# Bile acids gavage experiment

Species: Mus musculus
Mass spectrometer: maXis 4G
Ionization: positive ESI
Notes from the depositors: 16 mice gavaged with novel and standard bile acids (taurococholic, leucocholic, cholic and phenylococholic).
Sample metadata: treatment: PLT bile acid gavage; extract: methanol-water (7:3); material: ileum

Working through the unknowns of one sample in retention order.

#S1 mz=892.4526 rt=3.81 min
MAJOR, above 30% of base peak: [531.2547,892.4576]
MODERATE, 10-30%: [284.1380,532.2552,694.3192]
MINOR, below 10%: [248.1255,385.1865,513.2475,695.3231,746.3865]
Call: Likely CC(C)C(N)C(=O)NC(C(=O)NC(Cc1ccc(O)cc1)C(=O)N1CCCC1C(=O)NC(Cc1c[nH]c2ccccc12)C(=O)NC(C(=O)NC(CCC(N)=O)C(=O)O)C(C)O)C(C)C or a close isomer (C44H61N9O11, [M+H]+).
Annotated peaks: m/z 284.1380 C12H14N9+ | m/z 385.1865 C19H29O8+ | m/z 746.3865 C34H52N9O10+ | m/z 892.4576 precursor
Structure candidates for C44H61N9O11 [M+H]+, most likely first: CC(C)C(N)C(=O)NC(C(=O)NC(Cc1ccc(O)cc1)C(=O)N1CCCC1C(=O)NC(Cc1c[nH]c2ccccc12)C(=O)NC(C(=O)NC(CCC(N)=O)C(=O)O)C(C)O)C(C)C, p=0.76 | none of these, p=0.24

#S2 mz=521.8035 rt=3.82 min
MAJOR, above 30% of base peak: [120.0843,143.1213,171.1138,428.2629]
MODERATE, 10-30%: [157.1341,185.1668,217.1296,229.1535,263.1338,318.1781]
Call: Low-mass fragments fit 171.1138 C8H15N2O2+, 157.1341 C8H17N2O+.

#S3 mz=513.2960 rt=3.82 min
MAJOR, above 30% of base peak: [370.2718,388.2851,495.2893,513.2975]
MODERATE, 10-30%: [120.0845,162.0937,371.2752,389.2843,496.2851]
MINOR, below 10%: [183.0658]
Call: Losses from the precursor: H2O to 495.2893.

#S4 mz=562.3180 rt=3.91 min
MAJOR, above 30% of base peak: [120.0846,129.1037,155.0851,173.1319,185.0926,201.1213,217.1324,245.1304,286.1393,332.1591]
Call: C28H44N5O7+; most likely C28H43N5O7 as [M+H]+. No structure assigned. Class: Polypeptides. A better scan would help confirm this.
Annotated peaks: m/z 129.1037 C6H13N2O+ | m/z 185.0926 C8H13N2O3+ | m/z 245.1304 C14H17N2O2+

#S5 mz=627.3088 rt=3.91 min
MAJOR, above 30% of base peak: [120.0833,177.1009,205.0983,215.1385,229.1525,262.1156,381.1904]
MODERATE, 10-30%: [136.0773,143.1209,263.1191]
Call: Tentative composition C31H43N6O8+. A better scan would help confirm this.
Annotated peaks: m/z 205.0983 C11H13N2O2+ | m/z 262.1156 C8H16N5O5+ | m/z 381.1904 C16H25N6O5+
Structure candidates for C31H42N6O8 [M+H]+, most likely first: CC(C)CC(NC(=O)C(Cc1ccccc1)NC(=O)CNC(=O)CNC(=O)C(Cc1ccc(O)cc1)NC(=O)C(C)N)C(=O)O, p=0.10 | CCC(C)C(N)C(=O)NCC(=O)NC(Cc1ccccc1)C(=O)NCC(=O)NC(CO)C(=O)NC(Cc1ccccc1)C(=O)O, p=0.08 | CC(C)CC(NC(=O)C(Cc1ccccc1)NC(=O)CNC(=O)CNC(=O)C(N)Cc1ccc(O)cc1)C(=O)NC(C)C(=O)O, p=0.05 | CC(C)CC(NC(=O)C(Cc1ccccc1)NC(=O)CNC(=O)C(CCC(N)=O)NC(=O)C(N)Cc1ccc(O)cc1)C(=O)O, p=0.03 | CC(C)CC(NC(=O)C(Cc1ccccc1)NC(=O)C(N)CCC(=O)O)C(=O)NC(Cc1ccc(O)cc1)C(=O)NCC(N)=O, p=0.03 | none of these, p=0.71

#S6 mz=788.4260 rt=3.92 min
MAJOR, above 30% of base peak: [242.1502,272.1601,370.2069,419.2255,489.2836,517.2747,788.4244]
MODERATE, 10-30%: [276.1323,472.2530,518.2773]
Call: Tentative composition C37H58N9O10+.
Annotated peaks: m/z 242.1502 C11H20N3O3+ | m/z 472.2530 C19H34N7O7+ | m/z 788.4244 precursor

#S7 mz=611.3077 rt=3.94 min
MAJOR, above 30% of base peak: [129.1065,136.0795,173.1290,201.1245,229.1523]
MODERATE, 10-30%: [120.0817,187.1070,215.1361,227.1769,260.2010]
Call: Low-mass fragments fit 120.0817 C8H10N+.

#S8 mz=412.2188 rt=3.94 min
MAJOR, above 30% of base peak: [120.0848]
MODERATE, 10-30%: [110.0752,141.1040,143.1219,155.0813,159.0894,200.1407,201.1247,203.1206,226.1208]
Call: Tentative composition C23H30N3O4+. A better scan would help confirm this. Much of the strong signal is not assigned to this ion.

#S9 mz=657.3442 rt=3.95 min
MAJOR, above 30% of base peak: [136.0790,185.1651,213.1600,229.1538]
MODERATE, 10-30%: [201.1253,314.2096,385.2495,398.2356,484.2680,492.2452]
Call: Unknown.

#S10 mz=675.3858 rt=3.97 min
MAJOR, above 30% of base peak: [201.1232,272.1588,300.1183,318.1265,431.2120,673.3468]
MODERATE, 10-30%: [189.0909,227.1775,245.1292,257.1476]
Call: No confident match or formula.

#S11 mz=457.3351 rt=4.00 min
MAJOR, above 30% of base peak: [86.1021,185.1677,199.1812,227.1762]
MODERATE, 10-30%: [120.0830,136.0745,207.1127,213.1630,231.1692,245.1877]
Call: Not annotated.

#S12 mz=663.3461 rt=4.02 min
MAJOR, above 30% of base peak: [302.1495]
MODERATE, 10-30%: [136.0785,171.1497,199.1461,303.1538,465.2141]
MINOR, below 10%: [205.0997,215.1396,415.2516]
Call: Tentatively Tynorphin, CC(C)C(N)C(=O)NC(C(=O)NC(Cc1ccc(O)cc1)C(=O)N1CCCC1C(=O)NC(Cc1c[nH]c2ccccc12)C(=O)O)C(C)C or a related isomer (C35H46N6O7, [M+H]+).
Annotated peaks: m/z 171.1497 C9H19N2O+ | m/z 215.1396 C10H19N2O3+ | m/z 415.2516 C26H31N4O+ | m/z 465.2141 C25H29N4O5+
Structure candidates for C35H46N6O7 [M+H]+, most likely first: Tynorphin, CC(C)C(N)C(=O)NC(C(=O)NC(Cc1ccc(O)cc1)C(=O)N1CCCC1C(=O)NC(Cc1c[nH]c2ccccc12)C(=O)O)C(C)C, p=0.63 | none of these, p=0.37

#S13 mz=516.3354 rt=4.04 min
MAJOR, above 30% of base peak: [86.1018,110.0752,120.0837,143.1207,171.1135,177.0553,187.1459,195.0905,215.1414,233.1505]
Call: Tentative composition C24H46N5O7+.

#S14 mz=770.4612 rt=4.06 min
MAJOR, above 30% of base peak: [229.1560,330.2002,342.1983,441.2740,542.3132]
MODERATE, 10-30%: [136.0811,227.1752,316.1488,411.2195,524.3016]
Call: Tentative composition C36H64N7O11+.
Annotated peaks: m/z 229.1560 C11H21N2O3+ | m/z 330.2002 C10H28N5O7+ | m/z 524.3016 C28H44O9+• | m/z 542.3132 C28H46O10+•

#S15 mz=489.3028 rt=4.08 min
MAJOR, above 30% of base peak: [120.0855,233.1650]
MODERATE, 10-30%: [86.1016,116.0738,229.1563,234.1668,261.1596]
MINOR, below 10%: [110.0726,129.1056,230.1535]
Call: The ion is C26H41N4O5+. A better scan would help confirm this.
Annotated peaks: m/z 110.0726 C5H8N3+ | m/z 229.1563 C11H21N2O3+ | m/z 233.1650 C14H21N2O+ | m/z 261.1596 C15H21N2O2+
